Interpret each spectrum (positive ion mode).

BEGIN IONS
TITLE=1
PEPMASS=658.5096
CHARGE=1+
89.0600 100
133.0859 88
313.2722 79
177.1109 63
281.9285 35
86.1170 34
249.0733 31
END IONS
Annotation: [M+NH4]+ of C33H68O11; a weak lead is C13-Alcohol-10-ethoxylate, CCCCCCCCCCCCCOCCOCCOCCOCCOCCOCCOCCOCCOCCOCCO or something close to it. Retention 0.2 min. CE 25.

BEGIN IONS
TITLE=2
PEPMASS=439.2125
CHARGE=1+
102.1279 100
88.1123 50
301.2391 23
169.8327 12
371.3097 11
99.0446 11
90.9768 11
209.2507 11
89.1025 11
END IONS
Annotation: Low-mass fragments fit 102.1279 C6H16N+, 99.0446 C5H7O2+, 88.1123 C5H14N+. Formula: undetermined. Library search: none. Retention 0.3 min. CE 25.

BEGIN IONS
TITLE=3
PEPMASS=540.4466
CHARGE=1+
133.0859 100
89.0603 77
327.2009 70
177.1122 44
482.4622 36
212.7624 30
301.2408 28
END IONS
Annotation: [M+NH4]+ of C28H58O8; a weak lead is CCCCCCCCCCCCCCOCCOCCOCCOCCOCCOCCOCCO or something close to it. Confidence 0.51. Retention 0.4 min. CE 25.
Possible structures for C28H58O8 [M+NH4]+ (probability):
- CCCCCCCCCCCCCCOCCOCCOCCOCCOCCOCCOCCO: 0.35
- none of these: 0.65
Peak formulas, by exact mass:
- 327.2009 C14H31O8+

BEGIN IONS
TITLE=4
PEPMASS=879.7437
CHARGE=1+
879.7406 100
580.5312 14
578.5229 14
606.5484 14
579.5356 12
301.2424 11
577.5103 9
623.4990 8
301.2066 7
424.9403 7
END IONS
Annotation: Tentative composition C57H99O6+. This scan alone may not settle the call. Retention 0.5 min. CE 25.

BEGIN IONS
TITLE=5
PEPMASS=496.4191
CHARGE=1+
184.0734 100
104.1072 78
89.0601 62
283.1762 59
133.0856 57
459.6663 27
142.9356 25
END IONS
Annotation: Low-mass fragments fit 104.1072 C5H14NO+, 89.0601 C4H9O2+. Possible markers: 104.1072 (choline), 89.0601 (polyethylene glycol unit). Formula: undetermined. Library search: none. Retention 0.6 min. CE 25.

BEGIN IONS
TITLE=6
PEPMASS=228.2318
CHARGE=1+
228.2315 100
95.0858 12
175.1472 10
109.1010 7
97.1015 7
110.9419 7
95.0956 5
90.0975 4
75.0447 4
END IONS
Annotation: Composition C14H30NO+; not identified further. The spectrum may be mixed. Retention 0.6 min. CE 25.

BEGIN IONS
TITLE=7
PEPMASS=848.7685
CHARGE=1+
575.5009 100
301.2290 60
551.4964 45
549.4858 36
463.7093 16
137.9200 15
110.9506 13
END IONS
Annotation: Composition C53H102NO6+; not identified further. Some main peaks are unassigned, so the spectrum may be mixed. Retention 0.7 min. CE 25.

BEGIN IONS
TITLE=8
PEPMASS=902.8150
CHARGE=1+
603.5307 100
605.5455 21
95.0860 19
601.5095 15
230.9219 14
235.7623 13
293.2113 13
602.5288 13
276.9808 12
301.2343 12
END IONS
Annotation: Composition C57H108NO6+; not identified further. Retention 0.8 min. CE 25.

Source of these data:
MS platform: Thermo Q Exactive Plus Orbitrap
Run details: method: positive mode, reversed phase C18; run type: pooled QC; material: Liver; chromatography: Reversed phase; ACQUITY UPLC CSH C18 (100 x 2.1mm,1.7um)
Title: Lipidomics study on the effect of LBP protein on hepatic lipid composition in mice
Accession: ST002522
